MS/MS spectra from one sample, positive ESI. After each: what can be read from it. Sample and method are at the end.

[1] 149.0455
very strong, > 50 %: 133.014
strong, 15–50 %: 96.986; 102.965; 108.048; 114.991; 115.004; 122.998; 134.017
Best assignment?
Tentative composition C6H13S2+. This scan alone may not settle the call. Some main peaks are unassigned, so the spectrum may be mixed. It comes off at 3.1 min.

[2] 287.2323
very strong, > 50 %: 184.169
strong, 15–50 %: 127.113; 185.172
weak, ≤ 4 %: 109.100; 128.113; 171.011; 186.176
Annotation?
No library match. Formula candidates: C15H31N2O3+ (43% of fragment height). It comes off at 3.5 min.

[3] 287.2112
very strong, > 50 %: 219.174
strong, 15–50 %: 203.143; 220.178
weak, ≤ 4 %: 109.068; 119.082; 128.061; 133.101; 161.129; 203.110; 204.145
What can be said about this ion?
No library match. Formula candidates: C18H27N2O+ (48% of fragment height). It comes off at 4.4 min.

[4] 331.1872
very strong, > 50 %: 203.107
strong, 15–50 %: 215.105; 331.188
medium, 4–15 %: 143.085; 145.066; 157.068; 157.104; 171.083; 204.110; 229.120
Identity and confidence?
Tentative composition C18H28NaO4+. This scan alone may not settle the call. It comes off at 4.6 min.
Assigned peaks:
- m/z 143.085 C11H11+
- m/z 203.107 C13H15O2+
- m/z 215.105 C12H16NaO2+
- m/z 229.120 C13H18NaO2+
- m/z 331.188 C18H28NaO4+ (precursor)

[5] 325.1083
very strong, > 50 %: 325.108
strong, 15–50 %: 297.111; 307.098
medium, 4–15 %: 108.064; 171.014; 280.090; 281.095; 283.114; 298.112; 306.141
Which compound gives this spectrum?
Tentative composition C19H17O5+. This scan alone may not settle the call. It comes off at 4.8 min.

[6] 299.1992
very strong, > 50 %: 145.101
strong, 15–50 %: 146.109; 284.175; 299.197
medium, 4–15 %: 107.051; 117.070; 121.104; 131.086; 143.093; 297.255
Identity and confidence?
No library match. No confident formula. Fragments with one fitting formula: 145.101 C11H13+, 131.086 C10H11+, 117.070 C9H9+. It comes off at 5.1 min.

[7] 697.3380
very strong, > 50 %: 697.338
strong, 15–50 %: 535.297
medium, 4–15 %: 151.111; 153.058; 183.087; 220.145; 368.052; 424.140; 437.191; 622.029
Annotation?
Tentative composition C33H54NaO14+. This scan alone may not settle the call. It comes off at 5.3 min.

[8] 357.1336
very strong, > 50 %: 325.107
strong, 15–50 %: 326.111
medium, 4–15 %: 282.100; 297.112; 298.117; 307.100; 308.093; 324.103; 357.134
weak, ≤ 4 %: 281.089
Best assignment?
Tentative composition C20H21O6+. This scan alone may not settle the call. It comes off at 5.7 min.
Assigned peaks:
- m/z 297.112 C18H17O4+ loss of C2H4O2
- m/z 325.107 C19H17O5+ loss of CH4O
- m/z 357.134 C20H21O6+ (precursor)

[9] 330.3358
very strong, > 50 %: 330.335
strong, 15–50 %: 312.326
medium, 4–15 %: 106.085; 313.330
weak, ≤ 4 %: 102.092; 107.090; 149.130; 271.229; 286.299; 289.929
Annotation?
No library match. No confident formula. Mass differences fit H2O to 312.326. It comes off at 6.1 min.

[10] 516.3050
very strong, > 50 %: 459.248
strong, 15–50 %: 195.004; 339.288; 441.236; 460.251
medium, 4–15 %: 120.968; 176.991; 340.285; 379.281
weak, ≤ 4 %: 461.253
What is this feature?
Likely the lipid LPE 19:1 (C24H48NO7P, [M+Na]+). This scan alone may not settle the call. It comes off at 6.2 min.
Assigned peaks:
- m/z 120.968 C2H2O4P+
- m/z 195.004 C3H9NaO6P+
- m/z 339.288 C19H40NaO3+
- m/z 340.285 C20H38NO3+
- m/z 379.281 C21H40NaO4+
- m/z 459.248 C21H41NaO7P+ loss of C3H7N

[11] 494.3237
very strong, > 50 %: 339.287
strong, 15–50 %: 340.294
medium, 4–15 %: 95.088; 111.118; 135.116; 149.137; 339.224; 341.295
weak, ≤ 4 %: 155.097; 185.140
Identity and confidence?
Tentative composition C24H49NO7P+. This ion alone may not settle the call. It comes off at 6.2 min.

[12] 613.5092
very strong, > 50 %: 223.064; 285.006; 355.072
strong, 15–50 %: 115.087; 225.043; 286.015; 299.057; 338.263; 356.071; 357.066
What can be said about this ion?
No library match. No confident formula. Fragments with one fitting formula: 115.087 C5H11N2O+. It comes off at 8.2 min.

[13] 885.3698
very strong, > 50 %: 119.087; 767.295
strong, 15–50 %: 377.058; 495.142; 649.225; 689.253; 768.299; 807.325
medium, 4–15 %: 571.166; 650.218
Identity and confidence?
Tentative composition C53H59O8P2+. It comes off at 8.3 min.

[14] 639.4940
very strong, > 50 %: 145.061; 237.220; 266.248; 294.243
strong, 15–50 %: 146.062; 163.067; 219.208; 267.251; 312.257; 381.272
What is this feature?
C36H67N2O7+; most likely C36H66N2O7 as [M+H]+. No structure assigned. Likely class: Carboxylic acids and derivatives. This scan alone may not settle the call. It comes off at 8.9 min.
Candidates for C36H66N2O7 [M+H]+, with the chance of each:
- CC(C)CCCCCCCC=CCCC(=O)OC(CCCCCCCCCCC(C)C)CC(=O)NCC(=O)NC(CO)C(=O)O, p=27%
- CCCCCC=CCCCCCCCC(=O)OC(CCCCCCCC)CCCCCCC(=O)NCC(=O)NC(CO)C(=O)O, p=10%
- something else, p=63%
Assigned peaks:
- m/z 145.061 C5H9N2O3+
- m/z 266.248 C17H32NO+
- m/z 294.243 C18H32NO2+
- m/z 312.257 C21H32N2+•

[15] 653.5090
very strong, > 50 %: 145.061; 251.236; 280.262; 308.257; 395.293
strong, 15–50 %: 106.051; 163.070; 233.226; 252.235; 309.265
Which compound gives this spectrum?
Composition C37H69N2O7+; not identified further. This scan alone may not settle the call. It comes off at 9.1 min.

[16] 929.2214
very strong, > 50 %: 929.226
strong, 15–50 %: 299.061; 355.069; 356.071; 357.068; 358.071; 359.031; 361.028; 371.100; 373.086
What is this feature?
Reads as siloxane background ion. This scan alone may not settle the call. It comes off at 9.8 min.

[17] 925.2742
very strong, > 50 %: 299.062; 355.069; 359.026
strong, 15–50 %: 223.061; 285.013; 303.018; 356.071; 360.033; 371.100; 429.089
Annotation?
Reads as siloxane background ion. It comes off at 9.9 min.

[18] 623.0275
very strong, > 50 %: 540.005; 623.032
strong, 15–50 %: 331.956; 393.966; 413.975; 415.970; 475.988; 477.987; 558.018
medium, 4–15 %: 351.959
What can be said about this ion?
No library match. Formula candidates: C15H21N4O19P2+ (96% of fragment height). It comes off at 12.1 min.

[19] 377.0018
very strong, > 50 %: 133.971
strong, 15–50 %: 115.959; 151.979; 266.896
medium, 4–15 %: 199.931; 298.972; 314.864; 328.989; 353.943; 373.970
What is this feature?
Reads as inorganic or metal-containing ion. It comes off at 12.6 min.

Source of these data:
Organism listed for the study: Coral
Instrument: Q Exactive
Study: Coral Organelles
